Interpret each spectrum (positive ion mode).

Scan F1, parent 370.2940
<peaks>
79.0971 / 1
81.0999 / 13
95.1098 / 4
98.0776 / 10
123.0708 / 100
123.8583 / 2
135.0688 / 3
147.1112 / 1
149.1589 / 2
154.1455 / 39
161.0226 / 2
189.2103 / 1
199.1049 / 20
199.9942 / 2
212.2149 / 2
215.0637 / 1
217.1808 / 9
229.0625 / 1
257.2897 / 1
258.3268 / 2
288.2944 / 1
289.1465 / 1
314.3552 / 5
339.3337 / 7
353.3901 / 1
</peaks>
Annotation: Tentative composition C21H40NO4+. A better scan would help confirm this. Much of the strong signal is not assigned to this ion. Retention 2.0 min.

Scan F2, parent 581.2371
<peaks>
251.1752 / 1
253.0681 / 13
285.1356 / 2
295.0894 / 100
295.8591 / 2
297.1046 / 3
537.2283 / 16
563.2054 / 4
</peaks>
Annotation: Tentative composition C33H33N4O6+. A better scan would help confirm this. Retention 2.4 min.

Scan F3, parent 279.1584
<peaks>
128.9543 / 5
129.1386 / 4
148.0692 / 4
149.0229 / 100 (C8H5O3+ (loss of C8H18O))
158.9034 / 7
179.8384 / 4
196.9263 / 10
205.0022 / 5
220.8854 / 9
220.9706 / 31
224.9748 / 4
252.9285 / 5
260.1687 / 4
</peaks>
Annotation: Likely formula C16H22O4 ([M+H]+, ion C16H23O4+). A better scan would help confirm this. (p = 0.86). Retention 0.8 min.
Possible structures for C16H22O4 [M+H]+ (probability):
- 0.30 Dibutyl phthalate, CCCCOC(=O)c1ccccc1C(=O)OCCCC
- 0.07 Diisobutyl phthalate, CC(C)COC(=O)c1ccccc1C(=O)OCC(C)C
- 0.04 MEHP, CCCCC(CC)COC(=O)c1ccccc1C(=O)O
- 0.04 Octyl hydrogen phthalate, CCCCCCCCOC(=O)c1ccccc1C(=O)O
- 0.55 not listed

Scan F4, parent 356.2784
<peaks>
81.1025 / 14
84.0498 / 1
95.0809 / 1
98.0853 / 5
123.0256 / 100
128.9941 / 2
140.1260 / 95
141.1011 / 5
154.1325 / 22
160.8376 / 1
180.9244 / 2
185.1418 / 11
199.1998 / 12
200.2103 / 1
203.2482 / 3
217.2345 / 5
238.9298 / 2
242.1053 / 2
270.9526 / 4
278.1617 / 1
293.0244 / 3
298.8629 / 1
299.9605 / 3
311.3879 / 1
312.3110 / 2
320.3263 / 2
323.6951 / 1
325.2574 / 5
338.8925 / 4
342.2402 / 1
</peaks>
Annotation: Tentative composition C20H38NO4+. A better scan would help confirm this. Much of the strong signal is not assigned to this ion. Retention 1.1 min.

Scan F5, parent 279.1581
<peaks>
98.8796 / 5
149.0229 / 100 (C8H5O3+ (loss of C8H18O))
158.9024 / 7
162.9296 / 7
166.0070 / 7
175.8046 / 6
192.7940 / 6
193.8730 / 5
196.9258 / 17
209.9279 / 6
220.9704 / 55
</peaks>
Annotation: Composition C16H23O4+; not identified further. A better scan would help confirm this. (p = 0.98). Retention 0.3 min.
Possible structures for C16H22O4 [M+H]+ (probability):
- 0.23 Diisobutyl phthalate, CC(C)COC(=O)c1ccccc1C(=O)OCC(C)C
- 0.05 Octyl hydrogen phthalate, CCCCCCCCOC(=O)c1ccccc1C(=O)O
- 0.05 Dibutyl phthalate, CCCCOC(=O)c1ccccc1C(=O)OCCCC
- 0.67 not listed

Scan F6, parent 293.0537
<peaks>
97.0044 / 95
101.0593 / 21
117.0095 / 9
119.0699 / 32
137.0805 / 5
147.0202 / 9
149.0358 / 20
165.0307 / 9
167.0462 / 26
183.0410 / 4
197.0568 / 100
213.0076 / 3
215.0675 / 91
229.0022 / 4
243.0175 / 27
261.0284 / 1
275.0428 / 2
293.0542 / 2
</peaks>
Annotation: Reads as inorganic or metal-containing ion. A better scan would help confirm this. (p = 0.78). Retention 2.5 min.

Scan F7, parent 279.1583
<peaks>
134.0132 / 6
149.0230 / 100 (C8H5O3+ (loss of C8H18O))
158.9040 / 7
162.9286 / 10
196.9267 / 23
220.9705 / 41
</peaks>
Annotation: Likely formula C16H22O4 ([M+H]+, ion C16H23O4+). (p = 0.94). Retention 0.1 min.
Possible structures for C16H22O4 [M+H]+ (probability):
- 0.30 Dibutyl phthalate, CCCCOC(=O)c1ccccc1C(=O)OCCCC
- 0.11 Diisobutyl phthalate, CC(C)COC(=O)c1ccccc1C(=O)OCC(C)C
- 0.08 MEHP, CCCCC(CC)COC(=O)c1ccccc1C(=O)O
- 0.05 Octyl hydrogen phthalate, CCCCCCCCOC(=O)c1ccccc1C(=O)O
- 0.46 not listed

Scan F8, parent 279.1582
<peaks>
122.0889 / 3
149.0230 / 100 (C8H5O3+ (loss of C8H18O))
158.9084 / 7
180.8940 / 13
181.9469 / 3
198.8956 / 54
208.2386 / 2
212.9093 / 3
218.9341 / 3
252.9248 / 3
253.1511 / 3
</peaks>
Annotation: Likely formula C16H22O4 ([M+H]+, ion C16H23O4+). (p = 0.70). Retention 2.2 min.
Possible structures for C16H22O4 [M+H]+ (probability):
- 0.15 Octyl hydrogen phthalate, CCCCCCCCOC(=O)c1ccccc1C(=O)O
- 0.04 Dibutyl phthalate, CCCCOC(=O)c1ccccc1C(=O)OCCCC
- 0.04 Diisobutyl phthalate, CC(C)COC(=O)c1ccccc1C(=O)OCC(C)C
- 0.77 not listed

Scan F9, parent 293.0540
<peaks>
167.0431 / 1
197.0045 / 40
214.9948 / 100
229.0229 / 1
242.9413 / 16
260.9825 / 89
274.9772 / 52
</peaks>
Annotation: Reads as inorganic or metal-containing ion. A better scan would help confirm this. (p = 0.78). Retention 2.4 min.

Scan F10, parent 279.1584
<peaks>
109.0548 / 2
119.8386 / 2
128.9531 / 3
149.0231 / 100 (C8H5O3+ (loss of C8H18O))
158.9040 / 5
173.8756 / 3
196.9270 / 5
198.8499 / 3
206.7868 / 3
220.8849 / 6
220.9705 / 24
236.8096 / 3
260.8515 / 4
279.1589 / 3 (C16H23O4+ precursor)
</peaks>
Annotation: Likely formula C16H22O4 ([M+H]+, ion C16H23O4+). A better scan would help confirm this. (p = 0.77). Retention 1.6 min.
Possible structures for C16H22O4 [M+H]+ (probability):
- 0.23 Diisobutyl phthalate, CC(C)COC(=O)c1ccccc1C(=O)OCC(C)C
- 0.06 Octyl hydrogen phthalate, CCCCCCCCOC(=O)c1ccccc1C(=O)O
- 0.05 Dibutyl phthalate, CCCCOC(=O)c1ccccc1C(=O)OCCCC
- 0.66 not listed

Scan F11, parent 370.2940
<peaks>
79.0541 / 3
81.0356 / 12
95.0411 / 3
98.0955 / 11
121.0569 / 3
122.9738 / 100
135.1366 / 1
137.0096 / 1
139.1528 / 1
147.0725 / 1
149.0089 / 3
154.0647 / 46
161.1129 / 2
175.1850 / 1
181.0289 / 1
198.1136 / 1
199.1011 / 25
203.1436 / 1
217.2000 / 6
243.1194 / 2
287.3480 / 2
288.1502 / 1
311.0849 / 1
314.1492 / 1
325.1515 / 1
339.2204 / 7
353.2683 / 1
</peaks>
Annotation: Tentative composition C21H40NO4+. A better scan would help confirm this. Retention 1.3 min.

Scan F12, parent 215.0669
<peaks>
97.0044 / 100 (CH6O3P+ (loss of C5H10O3))
101.0593 / 23 (C5H9O2+ (loss of CH7O4P))
119.0699 / 42 (C5H11O3+ (loss of CH5O3P))
137.0804 / 9
165.0307 / 7 (C5H10O4P+ (loss of CH6O2))
215.0683 / 14 (C6H16O6P+ precursor)
</peaks>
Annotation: Tentative composition C6H16O6P+. (p = 0.68). Retention 2.5 min.

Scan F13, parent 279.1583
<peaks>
139.0327 / 4
144.9304 / 4
149.0231 / 100 (C8H5O3+ (loss of C8H18O))
156.0574 / 4
158.9026 / 7
162.9301 / 4
177.8509 / 4
196.9263 / 10
220.8857 / 4
220.9705 / 26
260.8493 / 4
</peaks>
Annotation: Likely formula C16H22O4 ([M+H]+, ion C16H23O4+). A better scan would help confirm this. (p = 0.72). Retention 1.2 min.
Possible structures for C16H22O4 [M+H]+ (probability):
- 0.25 Dibutyl phthalate, CCCCOC(=O)c1ccccc1C(=O)OCCCC
- 0.07 Diisobutyl phthalate, CC(C)COC(=O)c1ccccc1C(=O)OCC(C)C
- 0.05 Octyl hydrogen phthalate, CCCCCCCCOC(=O)c1ccccc1C(=O)O
- 0.05 MEHP, CCCCC(CC)COC(=O)c1ccccc1C(=O)O
- 0.58 not listed

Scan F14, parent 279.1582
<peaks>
113.1076 / 3
113.9876 / 3
149.0229 / 100 (C8H5O3+ (loss of C8H18O))
158.9030 / 5
162.8266 / 3
162.9275 / 5
196.9257 / 7
218.9347 / 4
220.8871 / 6
220.9702 / 23
</peaks>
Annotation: Likely formula C16H22O4 ([M+H]+, ion C16H23O4+). (p = 0.94). Retention 1.8 min.
Possible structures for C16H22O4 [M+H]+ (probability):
- 0.30 Dibutyl phthalate, CCCCOC(=O)c1ccccc1C(=O)OCCCC
- 0.11 Diisobutyl phthalate, CC(C)COC(=O)c1ccccc1C(=O)OCC(C)C
- 0.08 MEHP, CCCCC(CC)COC(=O)c1ccccc1C(=O)O
- 0.05 Octyl hydrogen phthalate, CCCCCCCCOC(=O)c1ccccc1C(=O)O
- 0.46 not listed

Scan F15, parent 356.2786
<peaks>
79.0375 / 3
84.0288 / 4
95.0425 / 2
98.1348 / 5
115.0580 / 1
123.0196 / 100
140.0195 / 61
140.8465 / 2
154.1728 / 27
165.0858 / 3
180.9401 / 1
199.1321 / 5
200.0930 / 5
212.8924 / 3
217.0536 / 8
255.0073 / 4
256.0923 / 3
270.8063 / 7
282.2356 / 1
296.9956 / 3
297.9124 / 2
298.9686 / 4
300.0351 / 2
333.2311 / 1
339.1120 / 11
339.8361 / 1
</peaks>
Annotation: Tentative composition C20H38NO4+. A better scan would help confirm this. Much of the strong signal is not assigned to this ion. Retention 1.3 min.

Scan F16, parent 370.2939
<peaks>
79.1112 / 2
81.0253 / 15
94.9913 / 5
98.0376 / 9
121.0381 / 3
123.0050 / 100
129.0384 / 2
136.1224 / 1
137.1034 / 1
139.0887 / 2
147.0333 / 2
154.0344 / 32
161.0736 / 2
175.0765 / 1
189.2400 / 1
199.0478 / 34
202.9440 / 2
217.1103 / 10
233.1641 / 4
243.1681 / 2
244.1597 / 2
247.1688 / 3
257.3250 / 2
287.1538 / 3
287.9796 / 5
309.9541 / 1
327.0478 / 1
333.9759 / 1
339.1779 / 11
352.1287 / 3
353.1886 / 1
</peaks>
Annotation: Tentative composition C21H40NO4+. A better scan would help confirm this. Much of the strong signal is not assigned to this ion. Retention 1.1 min.

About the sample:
Species: Homo sapiens
Instrument: LTQ Velos ETD
Method: LC-MS/MS lipidomics positive mode
Material: blood plasma
Clinical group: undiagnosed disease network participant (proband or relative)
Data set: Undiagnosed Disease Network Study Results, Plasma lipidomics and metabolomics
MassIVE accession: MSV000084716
